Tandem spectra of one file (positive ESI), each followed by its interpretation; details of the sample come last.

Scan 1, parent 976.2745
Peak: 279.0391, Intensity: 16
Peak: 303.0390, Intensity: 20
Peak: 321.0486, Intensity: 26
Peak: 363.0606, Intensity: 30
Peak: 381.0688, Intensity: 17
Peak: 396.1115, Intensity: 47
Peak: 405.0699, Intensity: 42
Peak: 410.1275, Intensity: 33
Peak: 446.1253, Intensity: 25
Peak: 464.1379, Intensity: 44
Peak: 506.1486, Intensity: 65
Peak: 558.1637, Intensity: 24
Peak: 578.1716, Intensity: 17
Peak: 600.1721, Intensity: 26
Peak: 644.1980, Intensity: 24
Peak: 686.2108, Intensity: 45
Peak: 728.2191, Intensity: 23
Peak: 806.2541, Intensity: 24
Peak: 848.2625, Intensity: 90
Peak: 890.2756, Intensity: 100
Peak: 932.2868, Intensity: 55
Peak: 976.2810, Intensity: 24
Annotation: Precursor loses CO2 to 932.2868, C3H2O3 to 890.2756. Formula: undetermined. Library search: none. Elutes at 362 s.

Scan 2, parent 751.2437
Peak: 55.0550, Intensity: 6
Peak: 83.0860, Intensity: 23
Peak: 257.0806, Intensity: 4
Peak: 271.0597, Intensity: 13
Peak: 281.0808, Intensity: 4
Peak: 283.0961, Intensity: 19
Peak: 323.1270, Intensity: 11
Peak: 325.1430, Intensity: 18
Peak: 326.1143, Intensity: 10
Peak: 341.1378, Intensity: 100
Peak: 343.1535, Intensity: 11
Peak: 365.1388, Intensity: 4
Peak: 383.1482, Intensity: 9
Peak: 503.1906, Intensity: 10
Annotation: Formula candidates: C35H43O18+ (score 0.90, explains 100%). If right, neutral C35H42O18, [M+H]+. Assuming C35H43O18+: assigned ions: 503.1906 C26H31O10+, 383.1482 C22H23O6+, 365.1388 C22H21O5+, 343.1535 C20H23O5+, 341.1378 C20H21O5+, 325.1430 C20H21O4+, 323.1270 C20H19O4+, 283.0961 C17H15O4+, 281.0808 C17H13O4+, 271.0597 C15H11O5+, 257.0806 C15H13O4+, 83.0860 C6H11+, 55.0550 C4H7+. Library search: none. Elutes at 319 s.

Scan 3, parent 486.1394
Peak: 85.0289, Intensity: 11 "C4H5O2+"
Peak: 97.0288, Intensity: 31 "C5H5O2+"
Peak: 121.0285, Intensity: 11 "C7H5O2+"
Peak: 129.0545, Intensity: 17 "C6H9O3+"
Peak: 161.0596, Intensity: 66 "C10H9O2+"
Peak: 174.0551, Intensity: 34 "C10H8NO2+"
Peak: 177.0545, Intensity: 16 "C10H9O3+"
Peak: 178.0574, Intensity: 14
Peak: 191.0339, Intensity: 22 "C10H7O4+"
Peak: 284.0914, Intensity: 13 "C16H14NO4+"
Peak: 298.1430, Intensity: 70 "C18H20NO3+"
Peak: 308.0909, Intensity: 30 "C18H14NO4+"
Peak: 326.1021, Intensity: 100 "C18H16NO5+"
Peak: 332.0923, Intensity: 13 "C20H14NO4+"
Peak: 350.1017, Intensity: 46 "C20H16NO5+"
Peak: 372.1074, Intensity: 19 "C19H18NO7+"
Peak: 376.1174, Intensity: 12 "C22H18NO5+"
Peak: 386.1018, Intensity: 52 "C23H16NO5+"
Peak: 404.1123, Intensity: 82 "C23H18NO6+"
Peak: 422.1230, Intensity: 21 "C23H20NO7+"
Peak: 432.1078, Intensity: 30 "C24H18NO7+"
Peak: 440.1337, Intensity: 24 "C23H22NO8+"
Annotation: Ion C24H24NO10+, likely [M+H]+ of C24H23NO10; structure open. Confidence 0.85. Elutes at 310 s.

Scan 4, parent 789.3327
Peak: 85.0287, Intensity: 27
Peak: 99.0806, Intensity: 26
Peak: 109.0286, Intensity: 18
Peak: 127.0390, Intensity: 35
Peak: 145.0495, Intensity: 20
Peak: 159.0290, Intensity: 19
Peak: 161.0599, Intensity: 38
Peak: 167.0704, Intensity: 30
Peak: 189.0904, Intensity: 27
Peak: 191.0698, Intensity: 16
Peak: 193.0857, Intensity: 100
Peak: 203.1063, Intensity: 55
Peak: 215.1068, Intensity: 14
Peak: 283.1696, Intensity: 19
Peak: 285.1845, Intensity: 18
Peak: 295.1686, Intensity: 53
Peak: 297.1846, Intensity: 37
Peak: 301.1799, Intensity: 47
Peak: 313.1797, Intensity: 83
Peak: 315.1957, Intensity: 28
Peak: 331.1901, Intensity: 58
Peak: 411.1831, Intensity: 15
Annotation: Low-mass fragments fit 109.0286 C6H5O2+, 99.0806 C6H11O+, 85.0287 C4H5O2+. Formula: undetermined. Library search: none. Elutes at 339 s.

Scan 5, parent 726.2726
Peak: 53.9758, Intensity: 2
Peak: 74.0745, Intensity: 2
Peak: 124.1470, Intensity: 2
Peak: 253.1217, Intensity: 8 "C17H17O2+"
Peak: 326.1031, Intensity: 11 "C18H16NO5+"
Peak: 354.0963, Intensity: 3
Peak: 393.0817, Intensity: 14
Peak: 496.1186, Intensity: 3 "C20H25NaO13+•"
Peak: 538.1284, Intensity: 6 "C22H27NaO14+•"
Peak: 539.8860, Intensity: 3
Peak: 545.1995, Intensity: 9
Peak: 556.1435, Intensity: 34
Peak: 563.2097, Intensity: 19 "C26H36NaO12+"
Peak: 579.8498, Intensity: 3
Peak: 656.9420, Intensity: 3
Peak: 708.2622, Intensity: 9 "C35H43NNaO13+"
Peak: 726.2721, Intensity: 100 "precursor"
Annotation: Tentative composition C35H45NNaO14+. This ion alone may not settle the call. Confidence 0.68. Elutes at 327 s.

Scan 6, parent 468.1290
Peak: 97.0287, Intensity: 21 "C5H5O2+"
Peak: 121.0284, Intensity: 9 "C7H5O2+"
Peak: 136.0756, Intensity: 9 "C8H10NO+"
Peak: 174.0551, Intensity: 8 "C10H8NO2+"
Peak: 203.0696, Intensity: 7 "C12H11O3+"
Peak: 215.0699, Intensity: 6 "C13H11O3+"
Peak: 232.0971, Intensity: 7 "C13H14NO3+"
Peak: 256.0959, Intensity: 8 "C15H14NO3+"
Peak: 269.0439, Intensity: 16 "C15H9O5+"
Peak: 284.0917, Intensity: 27 "C16H14NO4+"
Peak: 302.1020, Intensity: 7 "C16H16NO5+"
Peak: 332.0906, Intensity: 6 "C20H14NO4+"
Peak: 350.1023, Intensity: 13 "C20H16NO5+"
Peak: 359.0906, Intensity: 8 "C22H15O5+"
Peak: 376.1180, Intensity: 12 "C22H18NO5+"
Peak: 377.1031, Intensity: 6 "C22H17O6+"
Peak: 386.1013, Intensity: 12 "C23H16NO5+"
Peak: 394.1282, Intensity: 13 "C22H20NO6+"
Peak: 404.1124, Intensity: 100 "C23H18NO6+"
Peak: 422.1228, Intensity: 45 "C23H20NO7+"
Peak: 432.1085, Intensity: 7 "C24H18NO7+"
Peak: 450.1187, Intensity: 5 "C24H20NO8+"
Annotation: Ion C24H22NO9+, likely [M+H]+ of C24H21NO9; structure open. Confidence 0.83. Elutes at 310 s.

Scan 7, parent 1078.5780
Peak: 83.0496, Intensity: 25 "C5H7O+"
Peak: 85.0288, Intensity: 69 "C4H5O2+"
Peak: 97.0287, Intensity: 100 "C5H5O2+"
Peak: 111.0442, Intensity: 46 "C6H7O2+"
Peak: 115.0391, Intensity: 67 "C5H7O3+"
Peak: 129.0546, Intensity: 58 "C6H9O3+"
Peak: 133.0493, Intensity: 12 "C5H9O4+"
Peak: 147.0649, Intensity: 33 "C6H11O4+"
Peak: 187.1480, Intensity: 17 "C14H19+"
Peak: 201.1635, Intensity: 12 "C15H21+"
Peak: 211.0595, Intensity: 13 "C10H11O5+"
Peak: 225.0755, Intensity: 65 "C11H13O5+"
Peak: 243.0859, Intensity: 36 "C11H15O6+"
Peak: 261.0969, Intensity: 12 "C11H17O7+"
Peak: 273.0964, Intensity: 27 "C12H17O7+"
Peak: 279.1071, Intensity: 49 "C11H19O8+"
Peak: 309.1180, Intensity: 12 "C12H21O9+"
Peak: 407.3296, Intensity: 27 "C29H43O+"
Peak: 423.3243, Intensity: 14 "C29H43O2+"
Peak: 435.3255, Intensity: 37 "C30H43O2+"
Peak: 453.3360, Intensity: 68 "C30H45O3+"
Peak: 471.3461, Intensity: 73 "C30H47O4+"
Annotation: [M+NH4]+ of C52H84O22; a weak lead is CC1OC(OC2C(OC(=O)C34CCC(C)(C)CC3C3=CCC5C6(C)CC(O)C(O)C(C)(CO)C6CCC5(C)C3(C)CC4)OC(CO)C(O)C2O)C(O)C(OC2OCC(O)(CO)C2O)C1OC1OCC(O)C(O)C1O or something close to it. Confidence 0.52. Elutes at 328 s.

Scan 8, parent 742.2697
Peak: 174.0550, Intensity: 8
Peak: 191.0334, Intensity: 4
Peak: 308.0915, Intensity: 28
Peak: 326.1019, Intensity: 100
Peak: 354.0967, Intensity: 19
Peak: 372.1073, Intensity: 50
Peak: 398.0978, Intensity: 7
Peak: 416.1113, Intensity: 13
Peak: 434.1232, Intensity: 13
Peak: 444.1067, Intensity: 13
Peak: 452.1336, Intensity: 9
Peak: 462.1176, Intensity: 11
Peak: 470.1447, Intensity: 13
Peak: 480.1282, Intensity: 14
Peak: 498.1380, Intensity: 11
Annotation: Formula candidates: C37H44NO15+ (score 0.36, explains 100%). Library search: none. Elutes at 328 s.

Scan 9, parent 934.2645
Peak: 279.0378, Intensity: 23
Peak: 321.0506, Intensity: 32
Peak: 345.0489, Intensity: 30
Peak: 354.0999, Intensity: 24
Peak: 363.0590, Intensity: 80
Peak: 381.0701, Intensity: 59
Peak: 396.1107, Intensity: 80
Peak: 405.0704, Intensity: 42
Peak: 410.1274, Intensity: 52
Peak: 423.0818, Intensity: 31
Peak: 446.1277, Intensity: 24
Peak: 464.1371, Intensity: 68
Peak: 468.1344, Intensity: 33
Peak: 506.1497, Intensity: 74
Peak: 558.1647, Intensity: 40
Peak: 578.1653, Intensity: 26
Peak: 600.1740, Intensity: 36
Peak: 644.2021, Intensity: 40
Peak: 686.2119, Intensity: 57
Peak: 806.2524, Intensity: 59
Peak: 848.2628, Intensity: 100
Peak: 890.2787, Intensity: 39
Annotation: Precursor loses CO2 to 890.2787, C3H2O3 to 848.2628. Formula: undetermined. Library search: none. Elutes at 343 s.

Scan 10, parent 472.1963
Peak: 69.0341, Intensity: 8 "C4H5O+"
Peak: 111.0443, Intensity: 6 "C6H7O2+"
Peak: 129.0546, Intensity: 19 "C6H9O3+"
Peak: 147.0439, Intensity: 65 "C9H7O2+"
Peak: 187.1480, Intensity: 5 "C14H19+"
Peak: 189.0754, Intensity: 6 "C8H13O5+"
Peak: 189.1641, Intensity: 6 "C14H21+"
Peak: 201.1637, Intensity: 15 "C15H21+"
Peak: 202.1667, Intensity: 17
Peak: 203.1790, Intensity: 5 "C15H23+"
Peak: 219.1740, Intensity: 15 "C15H23O+"
Peak: 220.1774, Intensity: 10
Peak: 248.1724, Intensity: 5
Peak: 284.1279, Intensity: 100 "C17H18NO3+"
Peak: 326.1392, Intensity: 5 "C19H20NO4+"
Peak: 328.2329, Intensity: 7
Peak: 408.3336, Intensity: 19
Peak: 424.3290, Intensity: 5
Peak: 426.3440, Intensity: 6
Peak: 436.3288, Intensity: 23
Peak: 454.3388, Intensity: 21
Peak: 472.1957, Intensity: 11 "precursor"
Annotation: Ion C25H30NO8+, likely [M+H]+ of C25H29NO8; structure open. This scan alone may not settle the call. Confidence 0.92. Elutes at 317 s.

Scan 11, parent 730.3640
Peak: 71.0498, Intensity: 28 "C4H7O+"
Peak: 81.0341, Intensity: 6 "C5H5O+"
Peak: 83.0493, Intensity: 6 "C5H7O+"
Peak: 85.0289, Intensity: 69 "C4H5O2+"
Peak: 105.0187, Intensity: 26 "C3H5O4+"
Peak: 109.0287, Intensity: 10 "C6H5O2+"
Peak: 111.0441, Intensity: 10 "C6H7O2+"
Peak: 127.0391, Intensity: 40 "C6H7O3+"
Peak: 129.0546, Intensity: 38 "C6H9O3+"
Peak: 145.0497, Intensity: 12 "C6H9O4+"
Peak: 147.0651, Intensity: 13 "C6H11O4+"
Peak: 164.0916, Intensity: 16 "C6H14NO4+"
Peak: 165.0910, Intensity: 67 "C10H13O2+"
Peak: 191.1065, Intensity: 40 "C12H15O2+"
Peak: 205.1222, Intensity: 100 "C13H17O2+"
Peak: 213.0392, Intensity: 6 "C9H9O6+"
Peak: 219.1373, Intensity: 19 "C14H19O2+"
Peak: 231.0487, Intensity: 16
Peak: 237.0757, Intensity: 7 "C12H13O5+"
Peak: 301.2160, Intensity: 75 "C20H29O2+"
Peak: 319.2263, Intensity: 34 "C20H31O3+"
Peak: 359.0976, Intensity: 6 "C15H19O10+"
Annotation: Ion C35H56NO15+, likely [M+NH4]+ of C35H52O15; structure open. Confidence 0.82. Elutes at 358 s.
Structure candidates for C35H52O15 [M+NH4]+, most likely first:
CC1OC(OC2CCC3(C=O)C4CCC5(C)C(C6=COC(=O)C6)CCC5(O)C4CCC3(O)C2)C(O)C(O)C1OC1OC(CO)C(O)C(O)C1O: 0.05
Convalloside, CC1OC(OC2CCC3(C=O)C4CCC5(C)C(C6=CC(=O)OC6)CCC5(O)C4CCC3(O)C2)C(O)C(O)C1OC1OC(CO)C(O)C(O)C1O: 0.05
CC1OC(OC2C(C)OC(OC3CCC4(C=O)C5C(O)CC6(C)C(C7=CC(=O)OC7)CCC6(O)C5CCC4(O)C3)C(O)C2O)C(O)C(O)C1O: 0.04
something else: 0.86

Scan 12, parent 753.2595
Peak: 71.0499, Intensity: 7 "C4H7O+"
Peak: 83.0859, Intensity: 18 "C6H11+"
Peak: 85.0290, Intensity: 13 "C4H5O2+"
Peak: 127.0391, Intensity: 11 "C6H7O3+"
Peak: 129.0551, Intensity: 4 "C6H9O3+"
Peak: 145.0493, Intensity: 5 "C6H9O4+"
Peak: 271.0597, Intensity: 11 "C15H11O5+"
Peak: 323.1272, Intensity: 5 "C20H19O4+"
Peak: 326.1159, Intensity: 8
Peak: 341.1380, Intensity: 100 "C20H21O5+"
Peak: 359.1468, Intensity: 4
Peak: 589.1886, Intensity: 20
Annotation: Tentative composition C35H45O18+. Confidence 0.82. Elutes at 312 s.

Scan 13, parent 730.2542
Peak: 97.0287, Intensity: 57 "C5H5O2+"
Peak: 195.0650, Intensity: 100 "C10H11O4+"
Peak: 225.0755, Intensity: 88 "C11H13O5+"
Peak: 235.0959, Intensity: 4 "C13H15O4+"
Peak: 263.0912, Intensity: 6 "C14H15O5+"
Peak: 291.0860, Intensity: 33 "C15H15O6+"
Peak: 309.0961, Intensity: 8 "C15H17O7+"
Peak: 327.1064, Intensity: 9 "C15H19O8+"
Peak: 575.1615, Intensity: 5 "C24H31O16+"
Annotation: Tentative composition C32H44NO18+. Confidence 0.51. Elutes at 324 s.

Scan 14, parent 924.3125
Peak: 127.0390, Intensity: 7 "C6H7O3+"
Peak: 129.0546, Intensity: 7 "C6H9O3+"
Peak: 147.0439, Intensity: 44 "C9H7O2+"
Peak: 284.1278, Intensity: 100 "C17H18NO3+"
Peak: 472.1964, Intensity: 23 "C25H30NO8+"
Annotation: Tentative composition C42H54NO22+. Confidence 0.74. Elutes at 323 s.

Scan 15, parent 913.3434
Peak: 129.0546, Intensity: 7 "C6H9O3+"
Peak: 161.0596, Intensity: 29 "C10H9O2+"
Peak: 298.1434, Intensity: 100 "C18H20NO3+"
Peak: 486.2117, Intensity: 23 "C26H32NO8+"
Annotation: Ion C41H57N2O21+, likely [M+NH4]+ of C41H53NO21; structure open. This ion alone may not settle the call. Confidence 0.74. Elutes at 331 s.

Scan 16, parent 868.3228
Peak: 129.0546, Intensity: 6 "C6H9O3+"
Peak: 177.0544, Intensity: 44 "C10H9O3+"
Peak: 187.0600, Intensity: 4 "C8H11O5+"
Peak: 314.1382, Intensity: 100 "C18H20NO4+"
Peak: 502.2066, Intensity: 31 "C26H32NO9+"
Annotation: Ion C40H54NO20+, likely [M+H]+ of C40H53NO20; structure open. Confidence 0.86. Elutes at 320 s.

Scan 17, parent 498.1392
Peak: 81.0340, Intensity: 4 "C5H5O+"
Peak: 107.0495, Intensity: 4 "C7H7O+"
Peak: 109.0287, Intensity: 21 "C6H5O2+"
Peak: 121.0286, Intensity: 6 "C7H5O2+"
Peak: 136.0756, Intensity: 8 "C8H10NO+"
Peak: 174.0549, Intensity: 27 "C10H8NO2+"
Peak: 191.0338, Intensity: 17 "C10H7O4+"
Peak: 280.0969, Intensity: 5 "C17H14NO3+"
Peak: 290.0817, Intensity: 4 "C18H12NO3+"
Peak: 298.1071, Intensity: 7 "C17H16NO4+"
Peak: 308.0914, Intensity: 33 "C18H14NO4+"
Peak: 326.1019, Intensity: 100 "C18H16NO5+"
Peak: 354.0967, Intensity: 8 "C19H16NO6+"
Peak: 368.1124, Intensity: 7 "C20H18NO6+"
Peak: 372.1077, Intensity: 15 "C19H18NO7+"
Peak: 388.1174, Intensity: 8 "C23H18NO5+"
Peak: 398.1030, Intensity: 7 "C24H16NO5+"
Peak: 416.1119, Intensity: 11 "C24H18NO6+"
Peak: 434.1223, Intensity: 8 "C24H20NO7+"
Peak: 452.1356, Intensity: 7 "C24H22NO8+"
Annotation: Tentative composition C25H24NO10+. Confidence 0.51. Elutes at 332 s.

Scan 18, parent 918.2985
Peak: 320.1257, Intensity: 16 "C18H19NNaO3+"
Peak: 389.1047, Intensity: 18 "C14H22NaO11+"
Peak: 407.1162, Intensity: 18 "C14H24NaO12+"
Peak: 433.0941, Intensity: 10
Peak: 451.1045, Intensity: 15
Peak: 508.1937, Intensity: 32 "C26H31NNaO8+"
Peak: 517.1535, Intensity: 27
Peak: 561.1432, Intensity: 14
Peak: 577.1757, Intensity: 7
Peak: 621.1625, Intensity: 28 "C23H34NaO18+"
Peak: 670.2422, Intensity: 11 "C23H44NO21+"
Peak: 832.2986, Intensity: 15 "C38H51NNaO18+"
Peak: 874.3091, Intensity: 100 "C40H53NNaO19+"
Peak: 918.2985, Intensity: 82 "precursor"
Annotation: Ion C41H53NNaO21+, likely [M+Na]+ of C41H53NO21; structure open. Confidence 0.80. Elutes at 330 s.

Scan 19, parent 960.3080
Peak: 431.1157, Intensity: 9 "C16H24NaO12+"
Peak: 449.1261, Intensity: 15 "C16H26NaO13+"
Peak: 475.1053, Intensity: 4
Peak: 493.1164, Intensity: 5 "C17H26NaO15+"
Peak: 508.1936, Intensity: 8
Peak: 559.1630, Intensity: 21
Peak: 603.1521, Intensity: 4 "C23H32NaO17+"
Peak: 619.1827, Intensity: 6
Peak: 663.1733, Intensity: 14 "C25H36NaO19+"
Peak: 712.2558, Intensity: 7
Peak: 874.3087, Intensity: 18
Peak: 916.3193, Intensity: 100 "C42H55NNaO20+"
Peak: 960.3091, Intensity: 53 "precursor"
Annotation: Ion C43H55NNaO22+, likely [M+Na]+ of C43H55NO22; structure open. Likely class: Organooxygen compounds. Confidence 0.89. Elutes at 362 s.

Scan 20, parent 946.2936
Peak: 349.8631, Intensity: 5
Peak: 361.4268, Intensity: 5
Peak: 431.1168, Intensity: 8
Peak: 449.1270, Intensity: 13 "C16H26NaO13+"
Peak: 449.1883, Intensity: 5
Peak: 475.1040, Intensity: 7
Peak: 551.1429, Intensity: 5
Peak: 559.1668, Intensity: 15
Peak: 663.1763, Intensity: 16
Peak: 746.0760, Intensity: 8
Peak: 860.2966, Intensity: 20 "C39H51NNaO19+"
Peak: 885.8217, Intensity: 5
Peak: 902.3041, Intensity: 100 "C41H53NNaO20+"
Peak: 946.2950, Intensity: 54 "precursor"
Annotation: Tentative composition C42H53NNaO22+. This ion alone may not settle the call. Confidence 0.73. Elutes at 324 s.

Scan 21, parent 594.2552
Peak: 217.0858, Intensity: 5 "C13H13O3+"
Peak: 235.0964, Intensity: 14 "C13H15O4+"
Peak: 311.1638, Intensity: 21 "C20H23O3+"
Peak: 329.1743, Intensity: 100 "C20H25O4+"
Annotation: Tentative composition C29H40NO12+. Confidence 0.73. Elutes at 351 s.

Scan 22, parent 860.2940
Peak: 85.0288, Intensity: 10 "C4H5O2+"
Peak: 97.0290, Intensity: 3 "C5H5O2+"
Peak: 127.0390, Intensity: 5 "C6H7O3+"
Peak: 145.0498, Intensity: 5 "C6H9O4+"
Peak: 147.1166, Intensity: 5 "C11H15+"
Peak: 175.1482, Intensity: 4 "C13H19+"
Peak: 205.1587, Intensity: 26 "C14H21O+"
Peak: 233.1541, Intensity: 12 "C15H21O2+"
Peak: 259.1695, Intensity: 3 "C17H23O2+"
Peak: 389.1059, Intensity: 4 "C14H22NaO11+"
Peak: 391.2996, Intensity: 7 "C28H39O+"
Peak: 407.1158, Intensity: 4 "C14H24NaO12+"
Peak: 419.2960, Intensity: 4 "C29H39O2+"
Peak: 437.3028, Intensity: 10 "C27H42NaO3+"
Peak: 455.3145, Intensity: 3
Peak: 465.2998, Intensity: 7
Peak: 473.1462, Intensity: 3
Peak: 483.3110, Intensity: 42
Peak: 517.1526, Intensity: 7 "C20H30NaO14+"
Peak: 698.2496, Intensity: 3
Peak: 852.4995, Intensity: 3
Peak: 860.2933, Intensity: 100 "precursor"
Annotation: Ion C39H51NNaO19+, likely [M+Na]+ of C39H51NO19; structure open. This ion alone may not settle the call. Confidence 0.90. Elutes at 312 s.

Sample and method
Species: Teucrium scorodonia
Instrument: Orbitrap Fusion
Study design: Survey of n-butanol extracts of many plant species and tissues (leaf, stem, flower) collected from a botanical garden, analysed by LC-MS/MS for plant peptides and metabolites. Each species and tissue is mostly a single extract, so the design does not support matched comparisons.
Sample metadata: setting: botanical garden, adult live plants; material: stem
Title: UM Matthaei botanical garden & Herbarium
